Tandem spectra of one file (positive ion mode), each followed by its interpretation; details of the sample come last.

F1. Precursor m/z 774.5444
ms2 = [(756.6006,161),(650.6198,13),(633.6130,18),(390.8546,32),(390.2529,1000),(385.2763,278,"C28H35N+•"),(292.3514,16)]
Interpretation: Tentative composition C45H77NO7P+. Estimated probability 0.73. RT 1182 s.

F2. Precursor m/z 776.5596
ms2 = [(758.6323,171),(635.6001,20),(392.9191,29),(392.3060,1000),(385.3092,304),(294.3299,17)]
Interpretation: Tentative composition C45H79NO7P+. A better scan would help confirm this. Estimated probability 0.86. RT 1281 s.

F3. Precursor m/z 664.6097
ms2 = [(608.3906,12),(552.3301,12),(496.2699,14),(283.1758,696,"C12H27O7+"),(239.1497,103,"C10H23O6+"),(221.1389,20),(195.1232,94,"C8H19O5+"),(177.1126,312),(151.0968,25),(133.0863,1000)]
Interpretation: Tentative composition C38H82NO7+. Estimated probability 0.58. RT 1171 s.
Possible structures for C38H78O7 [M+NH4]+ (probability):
- 19% CCCCCCCCCCCCCCCCCCCCCCCCCCOCCOCCOCCOCCOCCOCCO (in silico)
- 81% other

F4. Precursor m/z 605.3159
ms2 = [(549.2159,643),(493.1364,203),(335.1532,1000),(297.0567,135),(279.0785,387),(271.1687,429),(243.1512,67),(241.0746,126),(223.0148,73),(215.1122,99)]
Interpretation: Ion formula C33H51O6P2+; adduct and structure open. A better scan would help confirm this. RT 1213 s.

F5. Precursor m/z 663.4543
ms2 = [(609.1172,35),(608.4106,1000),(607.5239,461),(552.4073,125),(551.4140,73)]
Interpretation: Ion formula C42H64O4P+; adduct and structure open. A better scan would help confirm this. RT 1259 s.

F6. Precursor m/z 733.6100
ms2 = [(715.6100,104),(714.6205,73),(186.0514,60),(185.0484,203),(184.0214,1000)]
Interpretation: Tentative composition C42H86O7P+. A better scan would help confirm this. Much of the strong signal is not assigned to this ion. RT 1221 s.

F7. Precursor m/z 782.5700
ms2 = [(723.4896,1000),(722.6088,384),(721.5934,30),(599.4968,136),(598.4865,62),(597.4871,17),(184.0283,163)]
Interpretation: Tentative composition C44H81NO8P+. RT 1133 s.

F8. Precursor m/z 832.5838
ms2 = [(832.5862,46,"C46H84NNaO8P+ precursor"),(773.5121,168,"C43H75NaO8P+ (C3H9N lost)"),(649.5183,1000),(627.5373,157,"C41H71O4+"),(489.2396,45,"C25H39NaO6P+"),(469.2705,16),(341.3061,75,"C21H41O3+"),(203.1802,13),(146.9823,382,"C2H5NaO4P+")]
Interpretation: Tentatively the lipid PC 38:4 (C46H84NO8P, [M+Na]+). Estimated probability 0.50. RT 1231 s.

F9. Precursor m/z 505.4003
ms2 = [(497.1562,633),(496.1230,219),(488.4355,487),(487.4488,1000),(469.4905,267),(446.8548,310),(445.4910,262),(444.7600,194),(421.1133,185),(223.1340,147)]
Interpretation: Tentative composition C30H53N2O4+. A better scan would help confirm this. Much of the strong signal is not assigned to this ion. RT 1171 s.

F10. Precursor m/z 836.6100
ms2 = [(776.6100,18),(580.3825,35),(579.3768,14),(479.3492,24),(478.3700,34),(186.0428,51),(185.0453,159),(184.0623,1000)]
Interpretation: Tentative composition C44H86NO13+. A better scan would help confirm this. Much of the strong signal is not assigned to this ion. RT 1207 s.

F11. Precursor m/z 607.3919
ms2 = [(607.3942,21,"C38H56O4P+ precursor"),(551.3299,268,"C34H48O4P+ (C4H8 lost)"),(495.2674,1000,"C30H40O4P+"),(439.2048,244,"C26H32O4P+"),(383.1418,26)]
Interpretation: Ion C38H56O4P+, likely [M+H]+ of C38H55O4P; structure open. Estimated probability 0.88. RT 1260 s.
Possible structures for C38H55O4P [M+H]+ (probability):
- 16% CC(C)(C)c1ccc(OP(=O)(Oc2ccc(C(C)(C)C)cc2C(C)(C)C)Oc2ccc(C(C)(C)C)cc2C(C)(C)C)cc1 (in silico)
- 4% (2-tert-butylphenyl) bis(2,4-ditert-butylphenyl) phosphate, CC(C)(C)c1ccc(OP(=O)(Oc2ccccc2C(C)(C)C)Oc2ccc(C(C)(C)C)cc2C(C)(C)C)c(C(C)(C)C)c1
- 80% other

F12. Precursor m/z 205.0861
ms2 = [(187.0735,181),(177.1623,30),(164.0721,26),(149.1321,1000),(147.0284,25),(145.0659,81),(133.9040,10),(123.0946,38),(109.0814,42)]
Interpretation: Tentative composition C12H13O3+. A better scan would help confirm this. Much of the strong signal is not assigned to this ion. RT 1139 s.

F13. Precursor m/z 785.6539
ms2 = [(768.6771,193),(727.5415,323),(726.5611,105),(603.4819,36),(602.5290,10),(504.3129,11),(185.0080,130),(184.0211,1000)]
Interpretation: Tentative composition C45H90N2O6P+. Much of the strong signal is not assigned to this ion. RT 1313 s.

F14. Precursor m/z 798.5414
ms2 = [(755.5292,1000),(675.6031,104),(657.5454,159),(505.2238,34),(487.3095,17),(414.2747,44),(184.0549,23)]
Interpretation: Ion formula C45H78NNaO7P+; adduct and structure open. A better scan would help confirm this. RT 1285 s.

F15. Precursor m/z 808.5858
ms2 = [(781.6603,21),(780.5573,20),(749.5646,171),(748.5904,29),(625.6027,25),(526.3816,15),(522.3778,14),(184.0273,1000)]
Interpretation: Tentative composition C46H83NO8P+. A better scan would help confirm this. RT 1136 s.

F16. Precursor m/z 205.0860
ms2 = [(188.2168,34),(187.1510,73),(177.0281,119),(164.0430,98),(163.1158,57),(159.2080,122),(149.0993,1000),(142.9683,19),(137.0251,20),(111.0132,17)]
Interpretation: Tentative composition C12H13O3+. A better scan would help confirm this. Much of the strong signal is not assigned to this ion. RT 1175 s.

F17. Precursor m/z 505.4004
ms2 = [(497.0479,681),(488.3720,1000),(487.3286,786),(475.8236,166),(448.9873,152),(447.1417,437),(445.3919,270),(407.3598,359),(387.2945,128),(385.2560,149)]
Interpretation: Tentative composition C30H53N2O4+. RT 1282 s.

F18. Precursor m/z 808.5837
ms2 = [(808.5856,75,"C44H84NNaO8P+ precursor"),(749.5116,220,"C41H75NaO8P+ (C3H9N lost)"),(625.5186,965),(603.5370,526,"C39H71O4+"),(469.2703,23),(465.2389,61,"C23H39NaO6P+"),(263.2380,19),(184.0738,47),(146.9822,1000,"C2H5NaO4P+"),(95.0856,23)]
Interpretation: Ion C44H84NNaO8P+, likely [M+Na]+ of C44H84NO8P; structure open. Class: Glycerophospholipids. Estimated probability 0.70. RT 1253 s.

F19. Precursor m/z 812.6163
ms2 = [(812.6105,66,"C46H87NO8P+ precursor"),(753.5649,163),(752.5457,132),(650.6367,21),(649.6718,28),(632.6263,47),(631.6420,55,"C43H83O2+"),(629.5847,25),(185.0685,22),(184.0165,1000,"C7H7NO3P+")]
Interpretation: Probably PC 38:3, C46H86NO8P, as [M+H]+. A better scan would help confirm this. Estimated probability 0.90. RT 1250 s.

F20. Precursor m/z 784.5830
ms2 = [(784.5851,102,"C42H84NNaO8P+ precursor"),(725.5113,245,"C39H75NaO8P+ (C3H9N lost)"),(601.5178,652,"C37H70NaO4+"),(579.5363,560,"C37H71O4+"),(469.2707,18),(441.2392,56,"C21H39NaO6P+"),(267.2691,13),(239.2375,21),(146.9821,1000,"C2H5NaO4P+"),(95.0855,15)]
Interpretation: Tentative composition C42H84NNaO8P+. Class: Glycerophospholipids. Estimated probability 0.63. RT 1308 s.

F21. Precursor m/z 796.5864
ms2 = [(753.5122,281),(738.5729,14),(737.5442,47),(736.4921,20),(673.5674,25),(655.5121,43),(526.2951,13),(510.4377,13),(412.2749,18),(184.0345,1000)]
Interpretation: Ion formula C45H83NO8P+; adduct and structure open. A better scan would help confirm this. RT 1177 s.

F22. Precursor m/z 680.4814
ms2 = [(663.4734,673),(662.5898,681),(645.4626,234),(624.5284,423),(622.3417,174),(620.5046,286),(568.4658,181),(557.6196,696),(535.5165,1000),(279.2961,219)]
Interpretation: Tentative composition C42H67NO4P+. Another ion of the same compound would help confirm this. RT 1265 s.

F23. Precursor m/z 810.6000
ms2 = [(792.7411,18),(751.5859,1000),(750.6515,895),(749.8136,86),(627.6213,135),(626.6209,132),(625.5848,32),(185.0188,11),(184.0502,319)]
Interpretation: Tentative composition C46H85NO8P+. RT 1246 s.

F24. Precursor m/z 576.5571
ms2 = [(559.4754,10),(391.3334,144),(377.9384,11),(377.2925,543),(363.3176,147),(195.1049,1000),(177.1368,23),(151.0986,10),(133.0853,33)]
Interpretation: Tentative composition C34H74NO5+. A better scan would help confirm this. RT 1273 s.

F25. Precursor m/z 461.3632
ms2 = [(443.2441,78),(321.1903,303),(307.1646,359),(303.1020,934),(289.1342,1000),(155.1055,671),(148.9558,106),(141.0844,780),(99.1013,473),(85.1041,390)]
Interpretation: Tentative composition C29H49O4+. A better scan would help confirm this. Much of the strong signal is not assigned to this ion. RT 1178 s.

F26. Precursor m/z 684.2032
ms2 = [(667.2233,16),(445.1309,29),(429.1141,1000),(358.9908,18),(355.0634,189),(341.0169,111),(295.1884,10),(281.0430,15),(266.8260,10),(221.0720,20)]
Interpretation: Reads as siloxane background ion. A better scan would help confirm this. Estimated probability 0.93. RT 1299 s.

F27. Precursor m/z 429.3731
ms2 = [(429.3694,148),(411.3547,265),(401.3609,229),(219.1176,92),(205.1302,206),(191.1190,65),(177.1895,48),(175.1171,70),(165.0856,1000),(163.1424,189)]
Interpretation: Ion formula C29H49O2+; adduct and structure open. A better scan would help confirm this. Much of the strong signal is not assigned to this ion. RT 1130 s.

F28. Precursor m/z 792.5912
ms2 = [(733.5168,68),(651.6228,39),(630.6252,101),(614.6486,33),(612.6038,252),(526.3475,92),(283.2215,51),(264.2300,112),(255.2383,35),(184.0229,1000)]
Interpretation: Tentative composition C46H83NO7P+. RT 1184 s.

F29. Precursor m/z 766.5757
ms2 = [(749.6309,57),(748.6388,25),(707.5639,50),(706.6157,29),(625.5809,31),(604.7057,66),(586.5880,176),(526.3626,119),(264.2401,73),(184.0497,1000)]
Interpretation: Tentatively the lipid PC 36:3 (C44H82NO8P, [M+H-H2O]+). A better scan would help confirm this. Estimated probability 0.66. RT 1180 s.

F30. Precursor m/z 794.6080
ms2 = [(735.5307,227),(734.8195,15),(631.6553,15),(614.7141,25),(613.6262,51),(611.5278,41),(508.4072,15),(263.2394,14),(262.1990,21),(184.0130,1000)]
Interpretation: Tentative composition C46H85NO7P+. Another ion of the same compound would help confirm this. Estimated probability 0.70. RT 1194 s.

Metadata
Instrument: LTQ Velos ETD
Preparation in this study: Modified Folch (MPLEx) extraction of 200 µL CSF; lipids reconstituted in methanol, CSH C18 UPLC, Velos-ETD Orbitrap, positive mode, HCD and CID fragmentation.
Run type: pooled QC
Method: lipidomics LC-MS/MS positive mode
Title: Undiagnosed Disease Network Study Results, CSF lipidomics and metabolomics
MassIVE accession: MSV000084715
